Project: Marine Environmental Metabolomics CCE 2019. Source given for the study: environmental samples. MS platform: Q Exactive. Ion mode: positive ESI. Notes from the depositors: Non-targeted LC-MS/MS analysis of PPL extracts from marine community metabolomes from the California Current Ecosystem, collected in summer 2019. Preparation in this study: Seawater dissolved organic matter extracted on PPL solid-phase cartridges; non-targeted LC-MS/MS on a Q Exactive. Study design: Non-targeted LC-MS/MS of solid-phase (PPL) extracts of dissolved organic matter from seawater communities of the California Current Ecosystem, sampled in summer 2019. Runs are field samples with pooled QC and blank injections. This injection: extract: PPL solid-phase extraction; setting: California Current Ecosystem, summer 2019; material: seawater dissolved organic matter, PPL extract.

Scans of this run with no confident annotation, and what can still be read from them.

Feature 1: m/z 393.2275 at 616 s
MAJOR (> 50 %): 149.0235 [C8H5O3+], 150.0268, 329.1742, 361.2013 [C21H29O5+]
MODERATE (15–50 %): 81.0705 [C6H9+], 83.0499 [C5H7O+], 95.0858 [C7H11+], 107.0861 [C8H11+], 109.0653 [C7H9O+], 109.1015 [C8H13+], 119.0860 [C9H11+], 121.1013 [C9H13+], 145.1013 [C11H13+], 151.0283, 157.1011 [C12H13+], 159.1171 [C12H15+], 161.0959 [C11H13O+], 163.1117 [C11H15O+], 185.0962 [C13H13O+], 217.1225 [C14H17O2+], 269.1542, 273.1131, 283.1696 [C19H23O2+], 287.1641 [C18H23O3+], 301.1801 [C19H25O3+], 311.1640 [C20H23O3+], 315.1957 [C20H27O3+], 343.1909 [C21H27O4+]
Ion C22H33O6+, likely [M+H]+ of C22H32O6; structure open. (p = 0.83)

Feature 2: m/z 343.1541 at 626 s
MAJOR (> 50 %): 105.0339 [C7H5O+], 163.0754 [C10H11O2+]
MINOR (≤ 15 %): 81.0707, 93.0704, 95.0497, 95.0859, 109.1016, 119.0859, 133.1015, 149.0599 [C9H9O2+], 191.0705 [C11H11O3+], 209.1336, 223.1488, 251.1426, 265.1585, 269.1536 [C18H21O2+], 283.1690, 293.1530, 311.1638
[M+H]+ of C20H22O5; probably Di(propylene glycol) dibenzoate, CC(COCC(C)OC(=O)c1ccccc1)OC(=O)c1ccccc1 or a near isomer. Likely class: Benzene and substituted derivatives. (p = 0.81).
Candidates for C20H22O5 [M+H]+, with the chance of each: Di(propylene glycol) dibenzoate, CC(COCC(C)OC(=O)c1ccccc1)OC(=O)c1ccccc1, p=0.23; 3-(3-benzoyloxypropoxy)propyl benzoate, O=C(OCCCOCCCOC(=O)c1ccccc1)c1ccccc1, p=0.18; 2-(2-benzoyloxypropoxy)propyl benzoate, CC(COC(=O)c1ccccc1)OCC(C)OC(=O)c1ccccc1, p=0.15; 2-(1-benzoyloxypropan-2-yloxy)propyl benzoate, CC(COC(=O)c1ccccc1)OC(C)COC(=O)c1ccccc1, p=0.03; none of these, p=0.41

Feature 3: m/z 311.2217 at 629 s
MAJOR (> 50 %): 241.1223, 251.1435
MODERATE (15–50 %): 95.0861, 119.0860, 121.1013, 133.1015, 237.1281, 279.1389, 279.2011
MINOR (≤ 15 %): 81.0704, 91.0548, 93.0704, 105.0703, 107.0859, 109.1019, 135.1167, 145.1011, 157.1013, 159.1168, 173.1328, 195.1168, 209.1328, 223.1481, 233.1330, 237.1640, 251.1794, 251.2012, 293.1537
The ion is C18H31O4+.

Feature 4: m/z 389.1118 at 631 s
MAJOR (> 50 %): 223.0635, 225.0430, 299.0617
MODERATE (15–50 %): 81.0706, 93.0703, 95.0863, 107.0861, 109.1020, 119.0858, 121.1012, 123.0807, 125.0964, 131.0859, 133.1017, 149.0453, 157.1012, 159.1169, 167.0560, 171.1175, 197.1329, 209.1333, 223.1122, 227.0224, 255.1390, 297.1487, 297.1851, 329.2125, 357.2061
Small ions: 171.1175 C13H15+, 159.1169 C12H15+, 157.1012 C12H13+, 149.0453 C5H9O5+, 133.1017 C10H13+, 131.0859 C10H11+, 125.0964 C8H13O+, 123.0807 C8H11O+, 121.1012 C9H13+, 119.0858 C9H11+, 109.1020 C8H13+, 107.0861 C8H11+, 95.0863 C7H11+, 93.0703 C7H9+, 81.0706 C6H9+. No formula scored well. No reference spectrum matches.

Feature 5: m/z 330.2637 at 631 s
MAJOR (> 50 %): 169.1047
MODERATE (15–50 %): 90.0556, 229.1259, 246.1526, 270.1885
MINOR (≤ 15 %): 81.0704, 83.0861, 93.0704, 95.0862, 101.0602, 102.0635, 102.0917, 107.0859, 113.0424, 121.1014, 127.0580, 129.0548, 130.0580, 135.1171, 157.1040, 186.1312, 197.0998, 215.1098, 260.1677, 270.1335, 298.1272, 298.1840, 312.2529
Ion formula probably C18H36NO4+. Much of the strong signal is not assigned to this ion.

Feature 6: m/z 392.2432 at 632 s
MAJOR (> 50 %): 149.0235 [C8H5O3+]
MODERATE (15–50 %): 150.0268
MINOR (≤ 15 %): 115.0757 [C6H11O2+], 133.1014 [C10H13+], 143.0704 [C7H11O3+], 157.1014 [C12H13+], 167.0341 [C8H7O4+], 168.0371, 223.0958, 223.1481, 251.0479, 252.0509, 269.1539, 283.1693 [C19H23O2+], 301.1795, 311.1646 [C20H23O3+], 315.1956 [C20H27O3+], 343.1904 [C21H27O4+], 347.0820, 375.0773
Ion C22H34NO5+, likely [M+NH4]+ of C22H30O5; structure open. (p = 0.86)

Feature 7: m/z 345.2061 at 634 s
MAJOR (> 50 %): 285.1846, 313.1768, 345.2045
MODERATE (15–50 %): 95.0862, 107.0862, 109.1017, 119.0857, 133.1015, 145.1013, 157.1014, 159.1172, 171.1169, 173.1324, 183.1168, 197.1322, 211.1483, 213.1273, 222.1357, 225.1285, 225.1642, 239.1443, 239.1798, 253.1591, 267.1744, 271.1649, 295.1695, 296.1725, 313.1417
Small ions: 173.1324 C13H17+, 171.1169 C13H15+, 159.1172 C12H15+, 157.1014 C12H13+, 145.1013 C11H13+, 133.1015 C10H13+, 119.0857 C9H11+, 109.1017 C8H13+, 107.0862 C8H11+, 95.0862 C7H11+. No formula scored well. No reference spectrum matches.

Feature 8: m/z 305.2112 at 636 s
MAJOR (> 50 %): 273.1847
MODERATE (15–50 %): 81.0707 [C6H9+], 93.0703 [C7H9+], 95.0860 [C7H11+], 105.0702 [C8H9+], 107.0862 [C8H11+], 109.1014 [C8H13+], 117.0549 [C5H9O3+], 119.0859 [C9H11+], 121.1014 [C9H13+], 123.0806 [C8H11O+], 133.1015 [C10H13+], 137.0963 [C9H13O+], 143.0858 [C11H11+], 157.1007 [C12H13+], 159.1171 [C12H15+], 171.1172 [C13H15+], 173.1328 [C13H17+], 175.1120 [C12H15O+], 175.1478 [C13H19+], 185.1332 [C14H17+], 189.1273 [C13H17O+], 217.1227 [C14H17O2+], 227.1789, 245.1904 [C17H25O+], 255.1735, 269.1530, 305.2104 [C19H29O3+ precursor]
The ion is C19H29O3+. (p = 1.00).
Candidates for C19H28O3 [M+H]+, with the chance of each: CCC=CC=C1C(=O)C=CC1CCCCCCCC(=O)OC, p=0.23; none of these, p=0.77

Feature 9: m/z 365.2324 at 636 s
MAJOR (> 50 %): 95.0862 [C7H11+], 119.0858 [C9H11+], 347.2586
MODERATE (15–50 %): 81.0706 [C6H9+], 91.0544 [C7H7+], 93.0706 [C7H9+], 105.0704 [C8H9+], 107.0859 [C8H11+], 109.1018 [C8H13+], 111.0810 [C7H11O+], 121.1016 [C9H13+], 133.1012 [C10H13+], 135.0805 [C9H11O+], 135.1173 [C10H15+], 143.0856 [C11H11+], 145.1010 [C11H13+], 149.0963 [C10H13O+], 157.1016 [C12H13+], 159.1172 [C12H15+], 171.1170 [C13H15+], 173.0966 [C12H13O+], 173.1328 [C13H17+], 177.0911 [C11H13O2+], 177.1273 [C12H17O+], 233.1531, 251.1635, 297.1848 [C20H25O2+], 316.1990
Ion C21H33O5+, likely [M+H]+ of C21H32O5; structure open. (p = 0.87)

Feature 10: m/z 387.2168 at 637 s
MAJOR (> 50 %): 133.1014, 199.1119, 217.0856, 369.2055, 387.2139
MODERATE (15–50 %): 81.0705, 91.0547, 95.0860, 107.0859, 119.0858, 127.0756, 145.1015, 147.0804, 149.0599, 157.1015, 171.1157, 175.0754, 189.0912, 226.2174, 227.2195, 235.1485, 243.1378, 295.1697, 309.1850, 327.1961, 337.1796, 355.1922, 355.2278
Precursor loses CH4O to 355.1922, C2H4O2 to 327.1961. Small ions: 157.1015 C12H13+, 145.1015 C11H13+, 133.1014 C10H13+, 127.0756 C7H11O2+, 119.0858 C9H11+, 107.0859 C8H11+, 95.0860 C7H11+, 91.0547 C7H7+, 81.0705 C6H9+. No formula scored well. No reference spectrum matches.

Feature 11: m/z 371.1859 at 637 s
MAJOR (> 50 %): 95.0861 [C7H11+], 107.0860 [C8H11+], 119.0855 [C9H11+], 121.1019 [C9H13+], 133.1015 [C10H13+], 145.1011 [C11H13+], 297.1487 [C19H21O3+], 297.1851 [C20H25O2+], 311.2002, 329.2323, 339.1960
MODERATE (15–50 %): 81.0704 [C6H9+], 93.0704 [C7H9+], 105.0703 [C8H9+], 109.0650 [C7H9O+], 109.1014 [C8H13+], 137.0965 [C9H13O+], 159.1169 [C12H15+], 171.1172 [C13H15+], 197.1328 [C15H17+], 209.1330 [C16H17+], 251.1439 [C18H19O+], 268.2645, 293.1901 [C21H25O+], 311.1641 [C20H23O3+], 321.1849, 339.1585, 353.2119
The ion is C22H27O5+. (p = 0.98)

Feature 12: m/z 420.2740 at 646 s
MAJOR (> 50 %): 129.0184 [C5H5O4+], 157.0133 [C6H5O5+], 185.0810 [C9H13O4+]
MODERATE (15–50 %): 139.0027, 259.1540 [C13H23O5+]
MINOR (≤ 15 %): 111.0080 [C5H3O3+], 213.0757 [C10H13O5+], 217.0344, 273.0969
Ion formula probably C24H38NO5+. (p = 0.89)

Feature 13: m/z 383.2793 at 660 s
MAJOR (> 50 %): 245.1537
MODERATE (15–50 %): 121.1016 [C9H13+], 125.0601 [C7H9O2+], 203.1430 [C14H19O+], 217.1588, 259.2061, 277.1806, 301.2167 [C20H29O2+], 319.2270 [C20H31O3+], 337.2375 [C20H33O4+]
MINOR (≤ 15 %): 95.0861 [C7H11+], 107.0861 [C8H11+], 109.1017 [C8H13+], 147.1172 [C11H15+], 159.1170 [C12H15+], 161.1329 [C12H17+], 181.1226 [C11H17O2+], 185.1329 [C14H17+], 199.1479 [C15H19+], 221.1534 [C14H21O2+], 235.1698 [C15H23O2+], 259.1695, 263.1642, 273.2215 [C19H29O+], 291.2326 [C19H31O2+], 315.2328 [C21H31O2+], 333.2432 [C21H33O3+], 351.2533 [C21H35O4+]
Ion C22H39O5+, likely [M+H]+ of C22H38O5; structure open. (p = 0.85)

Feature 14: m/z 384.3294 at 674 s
MAJOR (> 50 %): 81.0706 [C6H9+], 95.0861 [C7H11+], 109.1015 [C8H13+], 301.2882, 319.2996 [C22H39O+]
MODERATE (15–50 %): 83.0861 [C6H11+], 93.0704 [C7H9+], 97.1016 [C7H13+], 111.1173 [C8H15+], 121.1016 [C9H13+], 123.1172 [C9H15+], 133.1013 [C10H13+], 135.1171 [C10H15+], 147.1170 [C11H15+], 149.1326 [C11H17+], 161.1326 [C12H17+], 336.3264 [C22H42NO+], 384.3304 [C23H46NOS+ precursor]
MINOR (≤ 15 %): 79.0549 [C6H7+], 97.0653 [C6H9O+], 105.0701 [C8H9+], 107.0858 [C8H11+], 111.0809 [C7H11O+], 114.0918 [C6H12NO+], 119.0859 [C9H11+], 137.1326 [C10H17+], 175.1483 [C13H19+], 367.3024
Ion C23H46NOS+, likely [M+H]+ of C23H45NOS; structure open. (p = 0.85)

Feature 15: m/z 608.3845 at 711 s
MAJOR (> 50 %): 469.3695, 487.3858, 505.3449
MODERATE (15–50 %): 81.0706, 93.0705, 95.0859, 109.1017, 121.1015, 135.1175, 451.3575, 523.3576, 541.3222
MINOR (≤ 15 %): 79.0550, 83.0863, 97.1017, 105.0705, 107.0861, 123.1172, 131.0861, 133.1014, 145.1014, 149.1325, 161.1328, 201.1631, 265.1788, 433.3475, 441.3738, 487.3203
Small ions: 161.1328 C12H17+, 149.1325 C11H17+, 145.1014 C11H13+, 135.1175 C10H15+, 133.1014 C10H13+, 131.0861 C10H11+, 123.1172 C9H15+, 121.1015 C9H13+, 109.1017 C8H13+, 107.0861 C8H11+, 105.0705 C8H9+, 97.1017 C7H13+, 95.0859 C7H11+, 93.0705 C7H9+, 83.0863 C6H11+, 81.0706 C6H9+, 79.0550 C6H7+. No formula scored well. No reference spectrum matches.

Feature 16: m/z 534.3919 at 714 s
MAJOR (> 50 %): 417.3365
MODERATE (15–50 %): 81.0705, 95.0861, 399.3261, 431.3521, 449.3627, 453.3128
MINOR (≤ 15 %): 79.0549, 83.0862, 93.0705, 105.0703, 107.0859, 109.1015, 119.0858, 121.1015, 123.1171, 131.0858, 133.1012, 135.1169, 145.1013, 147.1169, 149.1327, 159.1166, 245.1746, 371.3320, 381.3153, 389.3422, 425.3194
Ion formula probably C29H57ClNO5+.

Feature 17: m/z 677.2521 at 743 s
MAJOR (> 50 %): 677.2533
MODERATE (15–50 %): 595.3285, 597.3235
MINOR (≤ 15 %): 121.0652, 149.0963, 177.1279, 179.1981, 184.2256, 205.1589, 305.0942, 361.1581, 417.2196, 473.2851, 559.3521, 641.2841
Small ions: 149.0963 C10H13O+, 121.0652 C8H9O+. No formula scored well. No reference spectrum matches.

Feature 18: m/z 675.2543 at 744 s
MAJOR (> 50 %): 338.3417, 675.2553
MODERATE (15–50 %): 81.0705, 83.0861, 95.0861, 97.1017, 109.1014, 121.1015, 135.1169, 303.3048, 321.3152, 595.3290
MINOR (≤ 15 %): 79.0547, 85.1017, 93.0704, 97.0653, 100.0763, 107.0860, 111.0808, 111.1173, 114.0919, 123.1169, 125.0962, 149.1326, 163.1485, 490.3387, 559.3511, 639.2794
Small ions: 163.1485 C12H19+, 149.1326 C11H17+, 135.1169 C10H15+, 123.1169 C9H15+, 121.1015 C9H13+, 114.0919 C6H12NO+, 111.1173 C8H15+, 111.0808 C7H11O+, 109.1014 C8H13+, 107.0860 C8H11+, 100.0763 C5H10NO+, 97.1017 C7H13+, 97.0653 C6H9O+, 95.0861 C7H11+, 93.0704 C7H9+, 85.1017 C6H13+, 83.0861 C6H11+, 81.0705 C6H9+, 79.0547 C6H7+. No formula scored well. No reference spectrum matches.

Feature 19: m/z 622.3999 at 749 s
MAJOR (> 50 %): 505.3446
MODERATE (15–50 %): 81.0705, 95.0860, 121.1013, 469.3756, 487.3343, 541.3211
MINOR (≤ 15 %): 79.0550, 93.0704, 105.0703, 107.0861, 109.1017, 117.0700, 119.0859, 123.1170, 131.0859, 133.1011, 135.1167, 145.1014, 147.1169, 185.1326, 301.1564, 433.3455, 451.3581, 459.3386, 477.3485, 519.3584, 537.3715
Small ions: 147.1169 C11H15+, 145.1014 C11H13+, 135.1167 C10H15+, 133.1011 C10H13+, 131.0859 C10H11+, 123.1170 C9H15+, 121.1013 C9H13+, 119.0859 C9H11+, 117.0700 C9H9+, 109.1017 C8H13+, 107.0861 C8H11+, 105.0703 C8H9+, 95.0860 C7H11+, 93.0704 C7H9+, 81.0705 C6H9+, 79.0550 C6H7+. Tentative formulas, best first: C40H52N3O3+ 0.25. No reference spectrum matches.
